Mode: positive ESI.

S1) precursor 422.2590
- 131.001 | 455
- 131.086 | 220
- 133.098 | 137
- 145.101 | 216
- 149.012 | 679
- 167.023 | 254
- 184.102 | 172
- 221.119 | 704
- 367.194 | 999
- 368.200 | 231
Small ions: 145.101 C11H13+, 131.086 C10H11+. Elutes at 484 s.

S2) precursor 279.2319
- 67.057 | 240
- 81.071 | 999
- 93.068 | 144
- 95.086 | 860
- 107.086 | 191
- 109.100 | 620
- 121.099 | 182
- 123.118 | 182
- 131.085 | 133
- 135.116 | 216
Ion formula C18H31O2+; adduct and structure open. Likely class: Fatty Acyls. (p = 1.00). Elutes at 493 s.
Annotated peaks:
  95.086: C7H11+
  107.086: C8H11+
  109.100: C8H13+
  123.118: C9H15+
  131.085: C10H11+
  135.116: C10H15+

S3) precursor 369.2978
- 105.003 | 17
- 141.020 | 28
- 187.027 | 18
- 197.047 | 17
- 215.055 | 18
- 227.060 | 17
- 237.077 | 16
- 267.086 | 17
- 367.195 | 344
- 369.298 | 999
Ion formula C20H42NaO4+; adduct and structure open. This ion alone may not settle the call. Elutes at 506 s.

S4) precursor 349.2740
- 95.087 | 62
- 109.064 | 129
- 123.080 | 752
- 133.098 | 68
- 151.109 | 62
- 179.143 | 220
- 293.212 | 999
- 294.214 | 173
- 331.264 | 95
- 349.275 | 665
Ion C22H37O3+, likely [M+H]+ of C22H36O3; structure open. (p = 0.80). Elutes at 521 s.
Annotated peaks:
  109.064: C7H9O+
  123.080: C8H11O+
  179.143: C12H19O+
  293.212: C18H29O3+
  331.264: C22H35O2+
  349.275: C22H37O3+ precursor
Structure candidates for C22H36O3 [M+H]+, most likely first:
  CCCC=Cc1oc(CCCCCCCCCCC(=O)O)c(C)c1C: 0.24
  other: 0.76

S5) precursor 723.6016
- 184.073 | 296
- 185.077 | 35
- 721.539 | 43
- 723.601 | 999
A weak lead: PC O-31:0, C39H80NO7P, [M+NH4]+. (p = 0.64). Elutes at 577 s.
Annotated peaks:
  184.073: C5H15NO4P+
  723.601: C39H84N2O7P+ precursor

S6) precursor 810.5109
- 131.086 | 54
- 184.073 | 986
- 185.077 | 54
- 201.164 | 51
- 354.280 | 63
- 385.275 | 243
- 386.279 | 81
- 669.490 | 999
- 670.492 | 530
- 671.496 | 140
Tentative composition C47H73NO8P+. Likely class: Glycerophospholipids. This scan alone may not settle the call. (p = 0.76). Elutes at 586 s.
Annotated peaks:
  131.086: C10H11+
  184.073: C5H15NO4P+
  201.164: C15H21+
  354.280: C24H36NO+
  385.275: C25H37O3+
  669.490: C45H65O4+

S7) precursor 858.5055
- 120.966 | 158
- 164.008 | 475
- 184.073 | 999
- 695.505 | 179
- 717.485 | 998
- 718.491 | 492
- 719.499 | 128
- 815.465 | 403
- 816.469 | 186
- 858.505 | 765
Tentative composition C49H74NNaO8P+. Likely class: Glycerophospholipids. (p = 0.54). Elutes at 598 s.
Annotated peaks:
  164.008: C2H8NNaO4P+
  695.505: C47H67O4+
  815.465: C47H69NaO8P+
  858.505: C49H74NNaO8P+ precursor

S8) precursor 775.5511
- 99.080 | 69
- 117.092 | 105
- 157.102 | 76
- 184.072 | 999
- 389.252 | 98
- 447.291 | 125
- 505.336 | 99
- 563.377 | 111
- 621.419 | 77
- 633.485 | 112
Small ions: 157.102 C12H13+, 117.092 C6H13O2+. Elutes at 608 s.

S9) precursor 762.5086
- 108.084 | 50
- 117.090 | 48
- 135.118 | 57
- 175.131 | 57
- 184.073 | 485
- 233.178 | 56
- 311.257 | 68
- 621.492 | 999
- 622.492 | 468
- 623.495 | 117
Ion formula C43H73NO8P+; adduct and structure open. Elutes at 609 s.

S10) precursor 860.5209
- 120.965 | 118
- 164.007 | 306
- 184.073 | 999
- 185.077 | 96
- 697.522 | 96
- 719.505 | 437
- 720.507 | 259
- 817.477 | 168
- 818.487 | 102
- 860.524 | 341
Tentative composition C49H76NNaO8P+. Likely class: Glycerophospholipids. (p = 0.82). Elutes at 612 s.
Annotated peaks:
  164.007: C2H8NNaO4P+
  697.522: C47H69O4+
  817.477: C47H71NaO8P+
  818.487: C47H72NaO8P+•
  860.524: C49H76NNaO8P+ precursor

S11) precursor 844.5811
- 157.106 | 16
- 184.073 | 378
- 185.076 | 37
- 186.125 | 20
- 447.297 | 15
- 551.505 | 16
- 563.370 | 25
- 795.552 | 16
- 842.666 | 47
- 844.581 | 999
Tentative composition C47H84NNaO8P+. This ion alone may not settle the call. (p = 0.75). Elutes at 631 s.
Annotated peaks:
  186.125: C11H17NNa+
  844.581: C47H84NNaO8P+ precursor

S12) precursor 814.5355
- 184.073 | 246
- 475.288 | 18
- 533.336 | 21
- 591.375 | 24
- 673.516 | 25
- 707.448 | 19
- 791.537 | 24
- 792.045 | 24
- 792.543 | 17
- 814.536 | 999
Tentative composition C47H77NO8P+. This scan alone may not settle the call. (p = 0.79). Elutes at 637 s.
Annotated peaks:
  184.073: C5H15NO4P+
  533.336: C31H50O5P+
  814.536: C47H77NO8P+ precursor

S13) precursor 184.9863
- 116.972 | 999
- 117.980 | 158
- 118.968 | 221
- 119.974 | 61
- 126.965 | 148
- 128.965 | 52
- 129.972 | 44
Likely inorganic or metal-containing ion. (p = 0.80). Elutes at 664 s.

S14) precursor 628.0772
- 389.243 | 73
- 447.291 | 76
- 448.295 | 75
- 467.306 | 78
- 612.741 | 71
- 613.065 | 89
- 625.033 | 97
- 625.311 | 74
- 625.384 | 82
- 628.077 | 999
Likely inorganic or metal-containing ion. This scan alone may not settle the call. (p = 0.78). Elutes at 676 s.

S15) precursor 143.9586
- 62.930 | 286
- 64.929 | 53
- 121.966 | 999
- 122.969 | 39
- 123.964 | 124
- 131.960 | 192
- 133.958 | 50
Likely inorganic or metal-containing ion. (p = 0.80). Elutes at 687 s.

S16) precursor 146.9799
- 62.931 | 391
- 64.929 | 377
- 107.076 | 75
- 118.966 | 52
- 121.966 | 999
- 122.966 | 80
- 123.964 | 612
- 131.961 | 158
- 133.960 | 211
Likely inorganic or metal-containing ion. (p = 0.80). Elutes at 693 s.

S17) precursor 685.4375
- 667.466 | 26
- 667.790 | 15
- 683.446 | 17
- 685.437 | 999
Ion formula C42H63NaO4P+; adduct and structure open. This ion alone may not settle the call. Elutes at 707 s.

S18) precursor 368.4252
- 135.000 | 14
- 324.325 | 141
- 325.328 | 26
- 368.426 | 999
Ion formula C25H54N+; adduct and structure open. Elutes at 711 s.

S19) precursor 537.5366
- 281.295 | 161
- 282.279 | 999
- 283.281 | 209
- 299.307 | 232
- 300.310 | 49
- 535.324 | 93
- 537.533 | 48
[M+H]+ of C34H68N2O2; a weak lead is N-[2-(hexadecanoylamino)ethyl]hexadecanamide, CCCCCCCCCCCCCCCC(=O)NCCNC(=O)CCCCCCCCCCCCCCC or something close to it. Likely class: Fatty Acyls. (p = 0.68). Elutes at 717 s.
Annotated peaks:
  281.295: C18H37N2+
  282.279: C18H36NO+
  299.307: C18H39N2O+
  537.533: C34H69N2O2+ precursor
Structure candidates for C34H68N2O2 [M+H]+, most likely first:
  N-[2-(hexadecanoylamino)ethyl]hexadecanamide, CCCCCCCCCCCCCCCC(=O)NCCNC(=O)CCCCCCCCCCCCCCC: 0.68
  other: 0.32

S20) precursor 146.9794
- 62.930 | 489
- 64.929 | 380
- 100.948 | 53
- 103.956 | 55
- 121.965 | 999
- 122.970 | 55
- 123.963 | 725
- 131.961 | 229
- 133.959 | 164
Likely inorganic or metal-containing ion. (p = 0.80). Elutes at 725 s.

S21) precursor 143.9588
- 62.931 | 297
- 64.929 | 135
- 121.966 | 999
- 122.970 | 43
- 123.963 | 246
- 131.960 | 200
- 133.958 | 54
Likely inorganic or metal-containing ion. (p = 0.80). Elutes at 731 s.

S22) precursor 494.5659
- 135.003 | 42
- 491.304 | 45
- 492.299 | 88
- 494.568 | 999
Tentative composition C34H72N+. Elutes at 767 s.

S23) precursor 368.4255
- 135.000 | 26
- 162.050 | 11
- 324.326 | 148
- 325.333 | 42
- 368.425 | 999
Tentative composition C25H54N+. This scan alone may not settle the call. Elutes at 775 s.

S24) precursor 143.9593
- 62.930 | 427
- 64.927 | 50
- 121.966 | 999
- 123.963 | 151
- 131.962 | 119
Likely inorganic or metal-containing ion. (p = 0.80). Elutes at 780 s.

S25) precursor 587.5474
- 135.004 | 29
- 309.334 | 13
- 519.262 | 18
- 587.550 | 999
Ion formula C36H72N2NaO2+; adduct and structure open. This ion alone may not settle the call. Elutes at 782 s.

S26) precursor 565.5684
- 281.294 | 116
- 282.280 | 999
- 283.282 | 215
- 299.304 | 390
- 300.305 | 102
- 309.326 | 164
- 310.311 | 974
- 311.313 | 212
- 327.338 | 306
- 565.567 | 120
[M+H]+ of C36H72N2O2; a weak lead is N-[2-(hexadecanoylamino)ethyl]octadecanamide, CCCCCCCCCCCCCCCCCC(=O)NCCNC(=O)CCCCCCCCCCCCCCC or something close to it. Likely class: Fatty Acyls. (p = 0.63). Elutes at 787 s.
Annotated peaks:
  281.294: C18H37N2+
  282.280: C18H36NO+
  299.304: C18H39N2O+
  309.326: C20H41N2+
  310.311: C20H40NO+
  327.338: C20H43N2O+
  565.567: C36H73N2O2+ precursor
Structure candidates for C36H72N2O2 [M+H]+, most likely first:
  N-[2-(hexadecanoylamino)ethyl]octadecanamide, CCCCCCCCCCCCCCCCCC(=O)NCCNC(=O)CCCCCCCCCCCCCCC: 0.63
  other: 0.37

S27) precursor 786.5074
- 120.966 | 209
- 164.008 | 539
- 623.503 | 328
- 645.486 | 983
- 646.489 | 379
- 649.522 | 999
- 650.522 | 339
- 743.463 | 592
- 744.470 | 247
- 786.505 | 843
Tentative composition C43H74NNaO8P+. Likely class: Glycerophospholipids. (p = 0.74). Elutes at 787 s.
Annotated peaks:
  164.008: C2H8NNaO4P+
  743.463: C41H69NaO8P+
  744.470: C41H70NaO8P+•
  786.505: C43H74NNaO8P+ precursor

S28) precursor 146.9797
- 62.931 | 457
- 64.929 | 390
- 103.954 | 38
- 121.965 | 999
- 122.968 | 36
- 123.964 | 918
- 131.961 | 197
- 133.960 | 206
Likely inorganic or metal-containing ion. (p = 0.80). Elutes at 789 s.

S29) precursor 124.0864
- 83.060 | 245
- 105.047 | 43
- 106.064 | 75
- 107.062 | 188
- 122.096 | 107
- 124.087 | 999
Ion formula C6H10N3+; adduct and structure open. This scan alone may not settle the call. Elutes at 790 s.

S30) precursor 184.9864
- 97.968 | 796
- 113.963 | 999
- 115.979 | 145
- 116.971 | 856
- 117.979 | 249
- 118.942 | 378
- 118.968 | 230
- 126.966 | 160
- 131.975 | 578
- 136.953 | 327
Likely inorganic or metal-containing ion. (p = 0.80). Elutes at 798 s.

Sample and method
Source given for the study: food metagenome
Mass spectrometer: maXis
Study design: A large collection of diverse food and beverage samples analysed by untargeted LC-MS/MS under the Global FoodOmics protocol. The data are used to build a food chemical inventory and molecular family trees (Qemistree). There is no experimental intervention.
Preparation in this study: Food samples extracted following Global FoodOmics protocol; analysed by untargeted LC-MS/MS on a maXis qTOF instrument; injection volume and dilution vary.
Run details: method: dilution 5x; material: silversides 12
Dataset: GFOP - subsets - Qemistree
